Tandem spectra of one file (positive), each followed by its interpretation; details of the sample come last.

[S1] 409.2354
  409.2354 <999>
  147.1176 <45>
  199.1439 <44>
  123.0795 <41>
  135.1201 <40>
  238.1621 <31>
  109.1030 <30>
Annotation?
Best ion formula, uncertain: C24H34NaO4+. tR 5.5 min.

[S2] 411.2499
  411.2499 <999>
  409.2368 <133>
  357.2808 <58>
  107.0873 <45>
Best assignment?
Ion formula C24H36NaO4+; adduct and structure open. A better scan would help confirm this. tR 5.8 min.

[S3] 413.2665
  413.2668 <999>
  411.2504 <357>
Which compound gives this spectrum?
Ion formula C24H38NaO4+; adduct and structure open. A better scan would help confirm this. tR 5.8 min.

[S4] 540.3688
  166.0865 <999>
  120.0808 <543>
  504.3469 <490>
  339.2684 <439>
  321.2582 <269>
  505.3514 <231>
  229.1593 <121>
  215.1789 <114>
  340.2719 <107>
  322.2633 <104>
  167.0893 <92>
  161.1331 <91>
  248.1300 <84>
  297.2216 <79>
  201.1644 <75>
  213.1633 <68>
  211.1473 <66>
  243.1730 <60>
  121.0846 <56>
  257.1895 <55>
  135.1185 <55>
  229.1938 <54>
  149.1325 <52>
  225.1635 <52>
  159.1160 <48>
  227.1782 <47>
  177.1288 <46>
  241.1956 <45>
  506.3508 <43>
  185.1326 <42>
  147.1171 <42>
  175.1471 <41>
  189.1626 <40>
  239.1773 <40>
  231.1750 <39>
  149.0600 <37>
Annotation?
[M+H]+ of C33H49NO5, probably Phe-DCA, CC(CCC(=O)NC(Cc1ccccc1)C(=O)O)C1CCC2C3CCC4CC(O)CCC4(C)C3CC(O)C12C. Likely class: Steroids and steroid derivatives. Estimated probability 0.73. tR 6.4 min.
Assigned peaks: 504.3469 = C33H46NO3+ (2 H2O lost); 339.2684 = C24H35O+; 321.2582 = C24H33+; 297.2216 = C21H29O+; 241.1956 = C18H25+; 229.1593 = C16H21O+; 225.1635 = C17H21+; 201.1644 = C15H21+; 185.1326 = C14H17+; 177.1288 = C12H17O+; 166.0865 = C9H12NO2+ from *NC(Cc1ccccc1)C(=O)O; 161.1331 = C12H17+; 149.1325 = C11H17+; 147.1171 = C11H15+; 120.0808 = C8H10N+ phenylalanine immonium
Ranked candidates for C33H49NO5 [M+H]+: Phe-DCA, CC(CCC(=O)NC(Cc1ccccc1)C(=O)O)C1CCC2C3CCC4CC(O)CCC4(C)C3CC(O)C12C (73%); Phenylalanine conjugated chenodeoxycholic acid, CC(CCC(=O)NC(Cc1ccccc1)C(=O)O)C1CCC2C3C(O)CC4CC(O)CCC4(C)C3CCC12C (4%); not listed (23%)

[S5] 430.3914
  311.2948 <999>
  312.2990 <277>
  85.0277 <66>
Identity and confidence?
Best ion formula, uncertain: C25H52NO4+. Estimated probability 0.87. tR 7.5 min.
Assigned peaks: 311.2948 = C20H39O2+ (C5H13NO2 lost); 85.0277 = C4H5O2+
Ranked candidates for C25H52NO4 [M]+: bis(2-hydroxyethyl)-methyl-(2-octadecanoyloxyethyl)azanium, CCCCCCCCCCCCCCCCCC(=O)OCC[N+](C)(CCO)CCO (45%); not listed (55%)

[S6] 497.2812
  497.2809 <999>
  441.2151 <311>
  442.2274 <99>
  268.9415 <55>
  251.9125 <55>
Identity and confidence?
Best ion formula, uncertain: C32H37N2O3+. A better scan would help confirm this. tR 8.5 min.

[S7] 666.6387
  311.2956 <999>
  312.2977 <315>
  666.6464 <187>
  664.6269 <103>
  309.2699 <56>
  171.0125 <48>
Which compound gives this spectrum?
Best ion formula, uncertain: C42H84NO4+. Estimated probability 0.64. tR 9.1 min.
Assigned peaks: 666.6464 = C42H84NO4+ precursor; 311.2956 = C20H39O2+
Ranked candidates for C42H84NO4 [M]+: dimethylbis[2-(octadecanoyloxy)ethyl]azanium, CCCCCCCCCCCCCCCCCC(=O)OCC[N+](C)(C)CCOC(=O)CCCCCCCCCCCCCCCCC (30%); not listed (70%)

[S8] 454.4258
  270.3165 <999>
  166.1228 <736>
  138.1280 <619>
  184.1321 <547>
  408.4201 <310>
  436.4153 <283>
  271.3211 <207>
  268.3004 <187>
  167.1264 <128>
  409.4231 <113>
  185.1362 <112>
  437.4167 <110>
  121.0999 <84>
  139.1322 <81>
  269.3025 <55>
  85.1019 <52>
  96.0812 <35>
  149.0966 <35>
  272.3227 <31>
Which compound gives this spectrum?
Tentatively 10-(octadecylamino)-10-oxodecanoic acid, CCCCCCCCCCCCCCCCCCNC(=O)CCCCCCCCC(=O)O or a related isomer (C28H55NO3, [M+H]+). Likely class: Fatty Acyls. Estimated probability 0.69. tR 9.2 min.
Assigned peaks: 436.4153 = C28H54NO2+ (H2O lost); 408.4201 = C27H54NO+ (CH2O2 lost); 270.3165 = C18H40N+ (C10H16O3 lost); 268.3004 = C18H38N+ (C10H18O3 lost); 166.1228 = C10H16NO+; 138.1280 = C9H16N+; 85.1019 = C6H13+
Ranked candidates for C28H55NO3 [M+H]+: 10-(octadecylamino)-10-oxodecanoic acid, CCCCCCCCCCCCCCCCCCNC(=O)CCCCCCCCC(=O)O (69%); not listed (31%)

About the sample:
Sample origin: Acinonyx jubatus
Instrument: maXis
Sample: time: day 3 of diet change; material: feces; health: healthy
Title: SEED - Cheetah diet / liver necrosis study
